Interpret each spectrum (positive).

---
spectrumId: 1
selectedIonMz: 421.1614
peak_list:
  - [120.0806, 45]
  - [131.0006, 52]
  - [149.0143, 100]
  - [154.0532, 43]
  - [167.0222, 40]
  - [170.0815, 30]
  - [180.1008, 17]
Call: No formula scored well. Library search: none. It comes off at 4.2 min.

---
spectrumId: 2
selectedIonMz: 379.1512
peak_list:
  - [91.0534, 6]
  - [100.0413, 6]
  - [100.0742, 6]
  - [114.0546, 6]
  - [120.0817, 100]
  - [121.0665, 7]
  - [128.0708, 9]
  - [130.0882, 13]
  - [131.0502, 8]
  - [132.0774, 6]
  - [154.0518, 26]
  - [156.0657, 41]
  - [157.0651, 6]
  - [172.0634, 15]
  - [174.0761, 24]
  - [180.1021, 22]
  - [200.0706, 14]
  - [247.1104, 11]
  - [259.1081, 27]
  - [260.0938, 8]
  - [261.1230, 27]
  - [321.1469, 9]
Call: Neutral losses: C5H8O4 to 247.1104. Main product ions: 156.0657 C7H10NO3+, 120.0817 C8H10N+. Likely formula C18H22N2O7 ([M+H]+, ion C18H23N2O7+). Class: Carboxylic acids and derivatives. Estimated probability 0.84. It comes off at 4.3 min.
Ranked candidates for C18H22N2O7 [M+H]+: COC(=O)C(Cc1ccccc1)NC(=O)C(CC(=O)O)NC(=O)CC(C)=O (20%); COC(=O)C(Cc1ccccc1)NC(=O)C(N)C(C(=O)O)C(=O)CC(C)=O (11%); none of these (69%)

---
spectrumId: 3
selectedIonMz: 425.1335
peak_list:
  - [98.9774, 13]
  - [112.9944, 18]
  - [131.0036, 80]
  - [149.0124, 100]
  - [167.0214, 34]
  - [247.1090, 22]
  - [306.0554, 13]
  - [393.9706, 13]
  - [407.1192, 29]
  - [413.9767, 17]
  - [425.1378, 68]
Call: Formula candidates: C18H25N4O4S2+ (86% of fragment height). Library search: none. It comes off at 4.5 min.

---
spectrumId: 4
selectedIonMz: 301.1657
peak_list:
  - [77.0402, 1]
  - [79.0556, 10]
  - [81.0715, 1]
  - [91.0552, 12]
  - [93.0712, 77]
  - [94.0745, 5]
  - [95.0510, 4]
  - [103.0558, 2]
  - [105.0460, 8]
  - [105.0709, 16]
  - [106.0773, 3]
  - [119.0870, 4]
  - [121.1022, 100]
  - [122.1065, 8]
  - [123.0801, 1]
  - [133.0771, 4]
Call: Neutral losses: C6H12O6 to 121.1022. Peaks explained: 121.1022 C9H13+, 105.0709 C8H9+, 93.0712 C7H9+, 91.0552 C7H7+. Likely formula C15H24O6 ([M+H]+, ion C15H25O6+). Estimated probability 0.88. It comes off at 4.6 min.

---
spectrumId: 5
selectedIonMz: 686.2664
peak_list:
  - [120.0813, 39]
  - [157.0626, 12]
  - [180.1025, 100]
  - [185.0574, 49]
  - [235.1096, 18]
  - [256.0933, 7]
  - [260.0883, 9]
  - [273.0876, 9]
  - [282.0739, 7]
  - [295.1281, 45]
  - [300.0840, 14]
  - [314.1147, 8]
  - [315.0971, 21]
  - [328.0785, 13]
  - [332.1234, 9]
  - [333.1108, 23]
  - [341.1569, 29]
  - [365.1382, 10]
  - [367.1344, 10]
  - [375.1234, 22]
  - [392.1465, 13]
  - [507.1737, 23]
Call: Formula candidates: C24H49NO19P+ (100% of fragment height). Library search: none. It comes off at 4.7 min.

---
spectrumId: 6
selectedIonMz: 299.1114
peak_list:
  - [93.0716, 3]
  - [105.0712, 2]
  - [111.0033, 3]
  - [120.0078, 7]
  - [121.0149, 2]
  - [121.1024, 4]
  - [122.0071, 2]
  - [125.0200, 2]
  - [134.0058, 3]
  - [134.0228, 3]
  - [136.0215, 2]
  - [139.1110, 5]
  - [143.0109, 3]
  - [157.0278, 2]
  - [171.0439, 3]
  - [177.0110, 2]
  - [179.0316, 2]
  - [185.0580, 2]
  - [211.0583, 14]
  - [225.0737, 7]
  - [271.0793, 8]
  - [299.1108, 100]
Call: Neutral losses: C2H4 to 271.0793. Main product ions: 271.0793 C10H16NaO7+, 211.0583 C8H12NaO5+. Tentatively Triethyl citrate, CCOC(=O)CC(O)(CC(=O)OCC)C(=O)OCC (C12H20O7, [M+Na]+). Estimated probability 0.58. It comes off at 4.8 min.
Ranked candidates for C12H20O7 [M+Na]+: Triethyl citrate, CCOC(=O)CC(O)(CC(=O)OCC)C(=O)OCC (58%); none of these (42%)

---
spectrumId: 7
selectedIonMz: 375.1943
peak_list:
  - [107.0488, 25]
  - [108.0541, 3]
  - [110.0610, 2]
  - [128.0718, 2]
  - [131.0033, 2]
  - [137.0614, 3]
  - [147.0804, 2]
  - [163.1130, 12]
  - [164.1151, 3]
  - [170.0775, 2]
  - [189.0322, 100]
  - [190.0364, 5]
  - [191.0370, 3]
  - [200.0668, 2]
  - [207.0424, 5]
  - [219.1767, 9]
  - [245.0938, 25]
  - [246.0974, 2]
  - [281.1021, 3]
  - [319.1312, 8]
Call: Formula candidates: C20H27N2O5+ (89% of fragment height). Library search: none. It comes off at 4.9 min.

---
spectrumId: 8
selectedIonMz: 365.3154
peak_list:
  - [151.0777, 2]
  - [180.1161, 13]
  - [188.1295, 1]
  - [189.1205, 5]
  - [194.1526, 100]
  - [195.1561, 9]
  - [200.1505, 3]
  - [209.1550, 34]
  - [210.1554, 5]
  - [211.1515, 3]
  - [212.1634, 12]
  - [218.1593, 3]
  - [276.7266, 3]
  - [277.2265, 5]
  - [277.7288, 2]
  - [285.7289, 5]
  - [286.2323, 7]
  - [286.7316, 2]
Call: Formula candidates: C22H41N2O2+ (58% of fragment height). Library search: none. It comes off at 4.9 min.

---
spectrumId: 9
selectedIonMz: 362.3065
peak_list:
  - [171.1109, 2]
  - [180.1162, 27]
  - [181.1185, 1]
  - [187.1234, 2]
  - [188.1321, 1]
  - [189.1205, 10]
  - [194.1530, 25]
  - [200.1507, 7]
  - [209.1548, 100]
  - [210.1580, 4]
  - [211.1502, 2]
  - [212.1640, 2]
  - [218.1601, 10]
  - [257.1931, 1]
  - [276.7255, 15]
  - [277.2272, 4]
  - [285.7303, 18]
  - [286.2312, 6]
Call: Formula candidates: C23H40NO2+ (46% of fragment height). Top candidate: [M+H]+ of C23H39NO2. Under C23H40NO2+: main product ions: 209.1548 C13H21O2+, 194.1530 C12H20NO+. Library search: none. It comes off at 4.9 min.

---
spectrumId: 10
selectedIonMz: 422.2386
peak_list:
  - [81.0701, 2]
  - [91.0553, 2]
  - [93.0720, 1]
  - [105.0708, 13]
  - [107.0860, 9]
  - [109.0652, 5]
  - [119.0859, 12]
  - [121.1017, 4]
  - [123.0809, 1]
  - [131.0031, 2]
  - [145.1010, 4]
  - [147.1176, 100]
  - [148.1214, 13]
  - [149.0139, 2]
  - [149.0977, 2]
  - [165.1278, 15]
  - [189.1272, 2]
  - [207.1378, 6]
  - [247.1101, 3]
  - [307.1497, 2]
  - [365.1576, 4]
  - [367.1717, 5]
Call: Fragment formulas: 165.1278 C11H17O+, 147.1176 C11H15+, 105.0708 C8H9+. Likely formula C19H32O9 ([M+NH4]+, ion C19H36NO9+). Estimated probability 0.85. It comes off at 5.1 min.

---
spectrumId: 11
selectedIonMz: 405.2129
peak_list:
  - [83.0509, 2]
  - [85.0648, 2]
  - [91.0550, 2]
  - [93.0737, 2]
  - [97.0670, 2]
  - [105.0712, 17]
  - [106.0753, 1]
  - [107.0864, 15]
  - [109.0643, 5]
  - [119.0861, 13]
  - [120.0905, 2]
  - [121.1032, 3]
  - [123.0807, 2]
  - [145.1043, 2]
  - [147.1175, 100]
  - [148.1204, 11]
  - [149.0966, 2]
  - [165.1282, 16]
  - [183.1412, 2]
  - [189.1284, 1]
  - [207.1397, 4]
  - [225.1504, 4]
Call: Peaks explained: 165.1282 C11H17O+, 147.1175 C11H15+, 105.0712 C8H9+. Likely formula C19H32O9 ([M+H]+, ion C19H33O9+). Estimated probability 0.79. It comes off at 5.1 min.

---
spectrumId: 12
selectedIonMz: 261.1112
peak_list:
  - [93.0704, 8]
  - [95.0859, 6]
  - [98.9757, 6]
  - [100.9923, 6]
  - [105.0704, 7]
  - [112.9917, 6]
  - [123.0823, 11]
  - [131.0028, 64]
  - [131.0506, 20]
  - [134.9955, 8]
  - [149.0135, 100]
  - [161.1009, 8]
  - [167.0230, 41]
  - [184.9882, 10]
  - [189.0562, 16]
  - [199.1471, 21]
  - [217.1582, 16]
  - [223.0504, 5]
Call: Reads as calcium adduct ion (CaC7H22N2O4Na+). Estimated probability 0.60. It comes off at 5.1 min.

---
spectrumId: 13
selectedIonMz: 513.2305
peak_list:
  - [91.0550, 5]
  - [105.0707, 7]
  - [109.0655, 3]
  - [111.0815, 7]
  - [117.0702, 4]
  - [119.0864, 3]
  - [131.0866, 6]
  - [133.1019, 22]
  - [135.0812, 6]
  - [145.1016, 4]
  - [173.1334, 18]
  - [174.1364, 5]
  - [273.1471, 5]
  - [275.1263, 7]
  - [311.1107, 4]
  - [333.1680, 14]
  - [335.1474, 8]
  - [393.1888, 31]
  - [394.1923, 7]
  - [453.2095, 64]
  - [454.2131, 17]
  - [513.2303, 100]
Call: Neutral losses: C2H4O2 to 453.2095, C6H12O6 to 333.1680. Peaks explained: 173.1334 C13H17+, 133.1019 C10H13+. Best ion formula, uncertain: C23H38NaO11+. Estimated probability 0.59. It comes off at 5.3 min.

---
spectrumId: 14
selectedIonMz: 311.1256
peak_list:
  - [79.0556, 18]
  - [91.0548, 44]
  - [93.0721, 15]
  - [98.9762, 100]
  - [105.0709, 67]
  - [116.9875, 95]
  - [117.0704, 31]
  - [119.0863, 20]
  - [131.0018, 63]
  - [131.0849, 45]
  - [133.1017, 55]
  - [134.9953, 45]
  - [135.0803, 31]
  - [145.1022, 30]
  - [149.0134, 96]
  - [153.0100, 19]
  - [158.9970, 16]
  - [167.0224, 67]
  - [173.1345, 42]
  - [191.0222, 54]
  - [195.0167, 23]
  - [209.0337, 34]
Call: By mass alone: 105.0709 C8H9+, 93.0721 C7H9+, 79.0556 C6H7+. No formula scored well. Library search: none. It comes off at 5.3 min.

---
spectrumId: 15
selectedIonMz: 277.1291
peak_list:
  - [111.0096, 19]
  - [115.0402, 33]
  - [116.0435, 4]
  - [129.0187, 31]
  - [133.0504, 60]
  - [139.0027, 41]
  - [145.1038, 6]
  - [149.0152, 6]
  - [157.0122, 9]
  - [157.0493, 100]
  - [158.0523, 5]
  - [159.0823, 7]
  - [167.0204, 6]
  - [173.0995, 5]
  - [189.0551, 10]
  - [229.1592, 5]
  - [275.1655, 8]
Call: Fragments: 157.0493 C7H9O4+, 133.0504 C5H9O4+, 115.0402 C5H7O3+. Tentatively Triethyl citrate, CCOC(=O)CC(O)(CC(=O)OCC)C(=O)OCC (C12H20O7, [M+H]+). Estimated probability 0.67. It comes off at 5.4 min.
Ranked candidates for C12H20O7 [M+H]+: Triethyl citrate, CCOC(=O)CC(O)(CC(=O)OCC)C(=O)OCC (67%); none of these (33%)

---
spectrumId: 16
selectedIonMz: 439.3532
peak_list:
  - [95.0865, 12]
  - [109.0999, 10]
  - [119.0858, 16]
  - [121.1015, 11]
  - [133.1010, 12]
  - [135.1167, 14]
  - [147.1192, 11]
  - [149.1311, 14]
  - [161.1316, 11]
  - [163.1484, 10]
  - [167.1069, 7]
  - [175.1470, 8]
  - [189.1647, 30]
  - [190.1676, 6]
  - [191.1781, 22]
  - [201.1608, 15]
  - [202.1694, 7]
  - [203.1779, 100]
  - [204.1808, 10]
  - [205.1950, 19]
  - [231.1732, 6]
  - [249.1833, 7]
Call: Formula candidates: C25H47N2O4+ (91% of fragment height). Top candidate: [M+H]+ of C25H46N2O4. Under C25H47N2O4+: main product ions: 205.1950 C15H25+, 203.1779 C10H23N2O2+, 201.1608 C10H21N2O2+, 191.1781 C9H23N2O2+, 189.1647 C14H21+, 119.0858 C9H11+. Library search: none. It comes off at 5.5 min.

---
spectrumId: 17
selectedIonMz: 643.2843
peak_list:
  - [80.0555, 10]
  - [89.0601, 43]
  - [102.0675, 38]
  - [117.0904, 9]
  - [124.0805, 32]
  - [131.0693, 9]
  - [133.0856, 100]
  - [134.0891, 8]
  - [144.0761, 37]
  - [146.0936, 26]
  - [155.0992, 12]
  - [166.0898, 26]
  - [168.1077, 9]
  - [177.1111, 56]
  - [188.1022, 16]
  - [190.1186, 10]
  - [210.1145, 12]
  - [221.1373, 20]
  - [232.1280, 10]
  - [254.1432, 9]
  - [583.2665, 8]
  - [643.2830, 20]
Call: By mass alone: 89.0601 C4H9O2+. Often a marker: 89.0601 (polyethylene glycol unit); isomers are possible. No formula scored well. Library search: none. It comes off at 5.5 min.

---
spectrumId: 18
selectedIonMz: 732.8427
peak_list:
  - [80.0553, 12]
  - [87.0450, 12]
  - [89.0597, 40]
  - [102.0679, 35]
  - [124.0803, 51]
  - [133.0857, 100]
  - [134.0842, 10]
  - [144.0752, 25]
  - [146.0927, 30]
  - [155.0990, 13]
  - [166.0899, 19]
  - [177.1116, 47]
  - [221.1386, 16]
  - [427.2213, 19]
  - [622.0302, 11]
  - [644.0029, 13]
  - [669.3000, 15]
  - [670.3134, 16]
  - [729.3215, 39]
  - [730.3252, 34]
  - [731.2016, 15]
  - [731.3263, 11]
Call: By mass alone: 89.0597 C4H9O2+, 87.0450 C4H7O2+. Often a marker: 89.0597 (polyethylene glycol unit); isomers are possible. No formula scored well. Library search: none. It comes off at 5.5 min.

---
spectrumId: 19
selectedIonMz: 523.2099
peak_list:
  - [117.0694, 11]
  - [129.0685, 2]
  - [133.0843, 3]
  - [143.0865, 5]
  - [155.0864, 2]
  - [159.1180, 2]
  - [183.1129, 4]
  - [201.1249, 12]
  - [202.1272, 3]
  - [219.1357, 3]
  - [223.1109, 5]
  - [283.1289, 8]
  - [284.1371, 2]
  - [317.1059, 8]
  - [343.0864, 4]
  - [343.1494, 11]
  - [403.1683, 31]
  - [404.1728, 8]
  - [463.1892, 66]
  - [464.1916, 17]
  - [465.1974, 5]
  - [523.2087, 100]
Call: Neutral losses: C2H4O2 to 463.1892, C6H12O6 to 343.1494. Formula candidates: C28H31N2O8+ (94% of fragment height). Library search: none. It comes off at 5.5 min.

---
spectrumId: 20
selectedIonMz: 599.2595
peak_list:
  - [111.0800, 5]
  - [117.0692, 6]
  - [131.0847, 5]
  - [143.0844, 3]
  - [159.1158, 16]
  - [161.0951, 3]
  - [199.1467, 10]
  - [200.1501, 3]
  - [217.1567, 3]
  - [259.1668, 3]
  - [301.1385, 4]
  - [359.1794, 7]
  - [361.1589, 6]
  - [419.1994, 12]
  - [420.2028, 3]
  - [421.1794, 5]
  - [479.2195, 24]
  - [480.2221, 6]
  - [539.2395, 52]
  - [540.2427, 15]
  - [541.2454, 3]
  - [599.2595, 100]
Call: Neutral losses: C2H4O2 to 539.2395, C6H12O6 to 419.1994. No formula scored well. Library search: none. It comes off at 5.6 min.

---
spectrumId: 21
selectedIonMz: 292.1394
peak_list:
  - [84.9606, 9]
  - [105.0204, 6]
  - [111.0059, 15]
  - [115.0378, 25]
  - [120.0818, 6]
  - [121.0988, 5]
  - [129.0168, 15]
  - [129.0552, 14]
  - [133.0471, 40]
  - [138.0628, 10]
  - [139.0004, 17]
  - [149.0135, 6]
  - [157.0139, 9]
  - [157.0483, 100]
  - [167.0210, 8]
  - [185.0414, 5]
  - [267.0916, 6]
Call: Assigned ions: 157.0139 C6H5O5+, 129.0552 C6H9O3+, 115.0378 C5H7O3+. Likely formula C12H18O7 ([M+NH4]+, ion C12H22NO7+). It comes off at 5.7 min.

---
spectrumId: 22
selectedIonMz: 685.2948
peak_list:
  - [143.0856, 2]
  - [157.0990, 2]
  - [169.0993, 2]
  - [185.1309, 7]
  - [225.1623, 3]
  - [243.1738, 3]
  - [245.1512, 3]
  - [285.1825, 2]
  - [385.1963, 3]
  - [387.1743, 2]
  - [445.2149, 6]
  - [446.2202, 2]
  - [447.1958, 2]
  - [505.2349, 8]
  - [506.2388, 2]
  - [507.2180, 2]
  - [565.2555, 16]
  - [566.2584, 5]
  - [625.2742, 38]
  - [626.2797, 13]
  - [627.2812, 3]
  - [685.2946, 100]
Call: Neutral losses: C2H4O2 to 625.2742, C6H12O6 to 505.2349. No formula scored well. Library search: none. It comes off at 5.7 min.

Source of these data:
Source given for the study: food metagenome
Acquired on: maXis
Preparation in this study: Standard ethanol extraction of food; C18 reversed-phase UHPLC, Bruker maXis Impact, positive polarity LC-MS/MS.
Extract: ethanol
Material: food
Method: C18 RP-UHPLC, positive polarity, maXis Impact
Data set: GFOP - Food - Plate9 complex
MassIVE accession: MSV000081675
